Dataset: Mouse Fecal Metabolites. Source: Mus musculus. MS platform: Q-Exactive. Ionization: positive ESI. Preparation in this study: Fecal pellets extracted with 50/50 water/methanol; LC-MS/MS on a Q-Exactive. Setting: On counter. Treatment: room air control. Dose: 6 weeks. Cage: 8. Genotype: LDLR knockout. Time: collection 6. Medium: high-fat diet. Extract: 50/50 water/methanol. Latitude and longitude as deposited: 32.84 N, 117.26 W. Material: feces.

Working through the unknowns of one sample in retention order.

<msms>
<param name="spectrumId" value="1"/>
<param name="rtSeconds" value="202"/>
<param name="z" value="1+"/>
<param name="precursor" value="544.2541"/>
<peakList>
<pt mz="70.066" intensity="14" annotation="C4H8N+"/>
<pt mz="76.039" intensity="29" annotation="C2H6NO2+"/>
<pt mz="81.071" intensity="14" annotation="C6H9+"/>
<pt mz="86.097" intensity="14" annotation="C5H12N+"/>
<pt mz="95.086" intensity="11" annotation="C7H11+"/>
<pt mz="103.040" intensity="12" annotation="C4H7O3+"/>
<pt mz="107.087" intensity="10" annotation="C8H11+"/>
<pt mz="109.103" intensity="12"/>
<pt mz="158.081" intensity="30" annotation="C7H12NO3+"/>
<pt mz="199.152" intensity="11" annotation="C12H23S+"/>
<pt mz="209.133" intensity="22" annotation="C16H17+"/>
<pt mz="227.143" intensity="27" annotation="C16H19O+"/>
<pt mz="235.147" intensity="16" annotation="C18H19+"/>
<pt mz="253.162" intensity="13" annotation="C15H25OS+"/>
<pt mz="317.232" intensity="30"/>
<pt mz="335.236" intensity="100" annotation="C24H31O+"/>
<pt mz="336.239" intensity="23"/>
<pt mz="343.172" intensity="11"/>
<pt mz="353.254" intensity="19" annotation="C17H37O7+"/>
<pt mz="410.268" intensity="26"/>
<pt mz="428.279" intensity="92" annotation="C23H40O7+•"/>
<pt mz="429.283" intensity="25"/>
</peakList>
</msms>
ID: Likely formula C26H41NO9S ([M+H]+, ion C26H42NO9S+).
Ranked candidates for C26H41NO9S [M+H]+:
CC(CCC(=O)NCC(=O)O)C1CCC2C3C(=O)CC4CC(OS(=O)(=O)O)CCC4(C)C3CC(O)C12C (in silico), p=0.09
CC(CCC(=O)NCC(=O)O)C1CCC2C3C(=O)CC4CC(O)CCC4(C)C3CC(OS(=O)(=O)O)C12C (in silico), p=0.03
not listed, p=0.88

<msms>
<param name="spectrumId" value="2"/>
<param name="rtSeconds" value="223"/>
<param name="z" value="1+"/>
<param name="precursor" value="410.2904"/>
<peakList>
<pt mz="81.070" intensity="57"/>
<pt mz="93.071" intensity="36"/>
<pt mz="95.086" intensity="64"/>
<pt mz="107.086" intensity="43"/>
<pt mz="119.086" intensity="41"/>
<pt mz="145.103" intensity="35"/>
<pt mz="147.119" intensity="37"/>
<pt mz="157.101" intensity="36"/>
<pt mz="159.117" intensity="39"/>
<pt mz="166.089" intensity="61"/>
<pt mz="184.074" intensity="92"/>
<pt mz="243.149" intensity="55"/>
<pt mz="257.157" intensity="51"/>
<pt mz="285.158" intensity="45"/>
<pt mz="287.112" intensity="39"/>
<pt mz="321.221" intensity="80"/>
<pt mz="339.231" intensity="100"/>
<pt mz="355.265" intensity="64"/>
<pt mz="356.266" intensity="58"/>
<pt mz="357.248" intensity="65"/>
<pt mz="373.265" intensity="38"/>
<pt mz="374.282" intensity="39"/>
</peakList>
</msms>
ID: Fragments with one fitting formula: 159.117 C12H15+, 157.101 C12H13+, 119.086 C9H11+, 107.086 C8H11+, 95.086 C7H11+, 93.071 C7H9+, 81.070 C6H9+.

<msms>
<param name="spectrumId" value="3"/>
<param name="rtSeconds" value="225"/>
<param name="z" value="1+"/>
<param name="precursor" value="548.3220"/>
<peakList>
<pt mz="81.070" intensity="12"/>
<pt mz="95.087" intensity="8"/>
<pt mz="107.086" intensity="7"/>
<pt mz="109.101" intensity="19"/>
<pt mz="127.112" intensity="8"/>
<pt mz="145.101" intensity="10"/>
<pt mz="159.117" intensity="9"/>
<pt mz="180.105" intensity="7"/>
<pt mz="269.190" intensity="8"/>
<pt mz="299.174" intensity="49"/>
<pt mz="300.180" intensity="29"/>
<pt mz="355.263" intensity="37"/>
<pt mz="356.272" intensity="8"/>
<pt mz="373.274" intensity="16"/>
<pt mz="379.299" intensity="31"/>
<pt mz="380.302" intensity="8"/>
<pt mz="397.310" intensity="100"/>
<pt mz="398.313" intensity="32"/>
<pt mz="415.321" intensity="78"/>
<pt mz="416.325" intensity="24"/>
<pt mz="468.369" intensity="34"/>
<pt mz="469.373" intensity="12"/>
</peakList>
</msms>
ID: The ion is C27H50NO8S+. This scan alone may not settle the call.

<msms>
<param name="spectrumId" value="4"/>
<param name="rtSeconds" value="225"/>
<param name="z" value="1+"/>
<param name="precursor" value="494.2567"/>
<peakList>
<pt mz="81.071" intensity="11" annotation="C6H9+"/>
<pt mz="95.085" intensity="11" annotation="C7H11+"/>
<pt mz="107.086" intensity="10" annotation="C8H11+"/>
<pt mz="109.101" intensity="25" annotation="C8H13+"/>
<pt mz="119.086" intensity="13" annotation="C9H11+"/>
<pt mz="126.022" intensity="68" annotation="C2H8NO3S+"/>
<pt mz="127.112" intensity="12" annotation="C8H15O+"/>
<pt mz="145.101" intensity="10" annotation="C11H13+"/>
<pt mz="159.116" intensity="10" annotation="C12H15+"/>
<pt mz="176.107" intensity="27" annotation="C11H14NO+"/>
<pt mz="199.148" intensity="12" annotation="C15H19+"/>
<pt mz="204.102" intensity="29" annotation="C12H14NO2+"/>
<pt mz="208.067" intensity="12"/>
<pt mz="209.132" intensity="100" annotation="C16H17+"/>
<pt mz="210.136" intensity="20"/>
<pt mz="227.143" intensity="14" annotation="C16H19O+"/>
<pt mz="271.205" intensity="16" annotation="C19H27O+"/>
<pt mz="333.221" intensity="32" annotation="C24H29O+"/>
<pt mz="335.236" intensity="15" annotation="C24H31O+"/>
<pt mz="351.232" intensity="25" annotation="C24H31O2+"/>
<pt mz="397.277" intensity="12" annotation="C26H37O3+ loss of H3NO3S"/>
<pt mz="476.246" intensity="16" annotation="C26H38NO5S+ loss of H2O"/>
</peakList>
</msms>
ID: Best ion formula, uncertain: C26H40NO6S+.

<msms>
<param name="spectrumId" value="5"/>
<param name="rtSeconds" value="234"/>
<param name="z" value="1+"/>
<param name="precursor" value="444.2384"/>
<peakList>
<pt mz="81.070" intensity="16" annotation="C6H9+"/>
<pt mz="86.096" intensity="13" annotation="C5H12N+"/>
<pt mz="93.070" intensity="14" annotation="C7H9+"/>
<pt mz="95.085" intensity="23" annotation="C7H11+"/>
<pt mz="107.086" intensity="14" annotation="C8H11+"/>
<pt mz="109.101" intensity="43" annotation="C8H13+"/>
<pt mz="119.086" intensity="14" annotation="C9H11+"/>
<pt mz="121.101" intensity="52" annotation="C9H13+"/>
<pt mz="126.022" intensity="75" annotation="C2H8NO3S+"/>
<pt mz="135.117" intensity="21" annotation="C10H15+"/>
<pt mz="149.133" intensity="32" annotation="C11H17+"/>
<pt mz="159.117" intensity="15" annotation="C12H15+"/>
<pt mz="161.132" intensity="13" annotation="C12H17+"/>
<pt mz="165.091" intensity="14" annotation="C10H13O2+"/>
<pt mz="191.143" intensity="16" annotation="C13H19O+"/>
<pt mz="264.126" intensity="30" annotation="C11H22NO4S+"/>
<pt mz="273.221" intensity="24" annotation="C19H29O+"/>
<pt mz="301.215" intensity="20" annotation="C20H29O2+"/>
<pt mz="316.157" intensity="27" annotation="C15H26NO4S+"/>
<pt mz="398.236" intensity="100" annotation="C21H36NO4S+ loss of CH2O2"/>
<pt mz="399.238" intensity="30"/>
<pt mz="426.233" intensity="13" annotation="C22H36NO5S+ loss of H2O"/>
</peakList>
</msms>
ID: Likely formula C22H37NO6S ([M+H]+, ion C22H38NO6S+). Class: Prenol lipids.

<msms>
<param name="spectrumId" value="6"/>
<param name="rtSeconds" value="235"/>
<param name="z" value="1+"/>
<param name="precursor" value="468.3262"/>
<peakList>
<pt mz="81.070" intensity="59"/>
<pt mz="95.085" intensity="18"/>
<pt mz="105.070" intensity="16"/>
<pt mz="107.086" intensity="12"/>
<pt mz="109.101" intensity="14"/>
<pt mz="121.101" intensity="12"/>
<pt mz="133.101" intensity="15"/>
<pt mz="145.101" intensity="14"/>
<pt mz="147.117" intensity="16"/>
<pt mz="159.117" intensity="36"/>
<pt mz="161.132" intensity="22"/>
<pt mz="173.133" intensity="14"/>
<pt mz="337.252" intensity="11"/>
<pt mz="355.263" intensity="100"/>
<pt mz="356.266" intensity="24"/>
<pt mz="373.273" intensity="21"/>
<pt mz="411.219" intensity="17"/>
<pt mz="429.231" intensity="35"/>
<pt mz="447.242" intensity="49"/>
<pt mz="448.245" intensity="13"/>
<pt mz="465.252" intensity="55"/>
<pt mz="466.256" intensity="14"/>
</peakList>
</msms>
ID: Fragments with one fitting formula: 173.133 C13H17+, 161.132 C12H17+, 159.117 C12H15+, 147.117 C11H15+, 145.101 C11H13+, 133.101 C10H13+, 121.101 C9H13+, 109.101 C8H13+, 107.086 C8H11+, 105.070 C8H9+, 95.085 C7H11+, 81.070 C6H9+.

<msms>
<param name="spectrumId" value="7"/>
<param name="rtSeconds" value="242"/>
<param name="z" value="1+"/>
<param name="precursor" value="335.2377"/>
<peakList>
<pt mz="85.065" intensity="8" annotation="C5H9O+"/>
<pt mz="95.085" intensity="12" annotation="C7H11+"/>
<pt mz="119.086" intensity="8" annotation="C9H11+"/>
<pt mz="157.101" intensity="8" annotation="C12H13+"/>
<pt mz="159.117" intensity="10" annotation="C12H15+"/>
<pt mz="183.117" intensity="10" annotation="C14H15+"/>
<pt mz="185.133" intensity="7" annotation="C14H17+"/>
<pt mz="199.148" intensity="9" annotation="C15H19+"/>
<pt mz="209.133" intensity="100" annotation="C16H17+"/>
<pt mz="210.136" intensity="18"/>
<pt mz="223.148" intensity="10" annotation="C17H19+"/>
<pt mz="225.163" intensity="7" annotation="C17H21+"/>
<pt mz="227.143" intensity="68" annotation="C16H19O+"/>
<pt mz="228.146" intensity="12"/>
<pt mz="235.148" intensity="11" annotation="C18H19+"/>
<pt mz="253.158" intensity="14" annotation="C18H21O+ loss of C6H10"/>
<pt mz="263.179" intensity="8" annotation="C20H23+ loss of C4H8O"/>
<pt mz="291.210" intensity="7" annotation="C22H27+ loss of C2H4O"/>
<pt mz="317.226" intensity="46" annotation="C24H29+ loss of H2O"/>
<pt mz="318.229" intensity="14"/>
<pt mz="319.241" intensity="18"/>
<pt mz="335.237" intensity="47" annotation="C24H31O+ (precursor)"/>
</peakList>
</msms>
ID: Best ion formula, uncertain: C24H31O+. Possibly formed in the source.

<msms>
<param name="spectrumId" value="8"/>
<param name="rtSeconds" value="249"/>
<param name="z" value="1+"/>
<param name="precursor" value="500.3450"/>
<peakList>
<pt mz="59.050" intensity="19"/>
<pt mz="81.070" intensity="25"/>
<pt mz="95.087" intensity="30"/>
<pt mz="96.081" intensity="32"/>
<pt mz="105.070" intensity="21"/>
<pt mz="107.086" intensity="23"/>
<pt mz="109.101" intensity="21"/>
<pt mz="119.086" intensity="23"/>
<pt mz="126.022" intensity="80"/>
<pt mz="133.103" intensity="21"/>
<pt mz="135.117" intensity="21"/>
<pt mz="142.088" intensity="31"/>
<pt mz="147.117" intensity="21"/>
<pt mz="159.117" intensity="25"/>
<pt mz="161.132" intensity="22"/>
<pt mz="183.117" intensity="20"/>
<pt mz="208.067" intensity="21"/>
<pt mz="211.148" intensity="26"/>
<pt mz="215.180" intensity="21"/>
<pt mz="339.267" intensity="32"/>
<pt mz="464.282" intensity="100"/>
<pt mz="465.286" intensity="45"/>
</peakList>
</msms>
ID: Fragments with one fitting formula: 161.132 C12H17+, 159.117 C12H15+, 147.117 C11H15+, 135.117 C10H15+, 119.086 C9H11+, 109.101 C8H13+, 107.086 C8H11+, 105.070 C8H9+, 96.081 C6H10N+, 95.087 C7H11+, 81.070 C6H9+, 59.050 C3H7O+.
